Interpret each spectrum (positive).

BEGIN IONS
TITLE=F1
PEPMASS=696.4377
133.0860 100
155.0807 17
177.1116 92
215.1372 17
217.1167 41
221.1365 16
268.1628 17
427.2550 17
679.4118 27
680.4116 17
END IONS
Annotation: [M+NH4]+ of C30H62O16, probably HO-PEG15-OH, OCCOCCOCCOCCOCCOCCOCCOCCOCCOCCOCCOCCOCCOCCOCCO. Class: Organooxygen compounds. Confidence 0.90. Elutes at 4.3 min.
Chance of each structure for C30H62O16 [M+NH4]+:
  HO-PEG15-OH, OCCOCCOCCOCCOCCOCCOCCOCCOCCOCCOCCOCCOCCOCCOCCO: 0.90
  none of these: 0.10

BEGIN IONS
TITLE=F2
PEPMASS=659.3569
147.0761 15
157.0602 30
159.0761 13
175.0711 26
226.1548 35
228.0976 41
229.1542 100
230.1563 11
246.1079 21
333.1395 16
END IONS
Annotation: Low-mass fragments fit 157.0602 C6H9N2O3+. Elutes at 4.4 min.

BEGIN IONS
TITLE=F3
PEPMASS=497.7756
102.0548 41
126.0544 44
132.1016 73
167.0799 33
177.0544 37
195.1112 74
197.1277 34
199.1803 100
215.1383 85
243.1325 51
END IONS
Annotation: Low-mass fragments fit 102.0548 C4H8NO2+. Elutes at 4.4 min.

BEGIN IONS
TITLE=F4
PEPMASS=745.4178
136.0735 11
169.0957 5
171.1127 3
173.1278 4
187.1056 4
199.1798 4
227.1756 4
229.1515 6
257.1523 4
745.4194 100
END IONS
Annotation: No annotation. Elutes at 4.4 min.

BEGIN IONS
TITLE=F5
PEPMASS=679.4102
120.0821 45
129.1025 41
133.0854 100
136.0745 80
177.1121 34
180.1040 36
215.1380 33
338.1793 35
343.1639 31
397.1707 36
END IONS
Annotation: Low-mass fragments fit 129.1025 C6H13N2O+. Elutes at 4.3 min.

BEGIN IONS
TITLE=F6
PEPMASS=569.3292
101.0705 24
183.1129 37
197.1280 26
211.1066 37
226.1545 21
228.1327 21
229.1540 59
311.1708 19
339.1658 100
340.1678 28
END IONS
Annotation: Ion formula probably C26H45N6O8+. Confidence 0.70. Elutes at 4.4 min.
Chance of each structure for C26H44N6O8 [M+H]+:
  CC(C)CC(NC(=O)C(CCC(N)=O)NC(=O)C(NC(=O)C1CCC(=O)N1)C(C)C)C(=O)NC(C(=O)O)C(C)C (in silico): 0.06
  CCC(C)C(NC(=O)C(CCC(N)=O)NC(=O)C(NC(=O)C1CCC(=O)N1)C(C)C)C(=O)NC(C(=O)O)C(C)C (in silico): 0.04
  none of these: 0.90

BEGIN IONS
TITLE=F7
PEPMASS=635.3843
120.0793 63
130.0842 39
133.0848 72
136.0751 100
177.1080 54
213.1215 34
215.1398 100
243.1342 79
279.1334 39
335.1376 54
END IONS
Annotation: Not annotated. Elutes at 4.2 min.

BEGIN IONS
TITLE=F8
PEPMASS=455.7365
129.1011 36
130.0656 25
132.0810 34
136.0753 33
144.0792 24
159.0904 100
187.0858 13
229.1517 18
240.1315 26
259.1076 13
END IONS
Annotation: Low-mass fragments fit 132.0810 C9H10N+, 130.0656 C9H8N+. Elutes at 4.2 min.

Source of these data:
The study covers: Homo sapiens, Rattus norvegicus
Mass spectrometer: maXis
Preparation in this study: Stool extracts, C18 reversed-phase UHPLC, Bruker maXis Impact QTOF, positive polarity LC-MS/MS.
Material: stool
Method: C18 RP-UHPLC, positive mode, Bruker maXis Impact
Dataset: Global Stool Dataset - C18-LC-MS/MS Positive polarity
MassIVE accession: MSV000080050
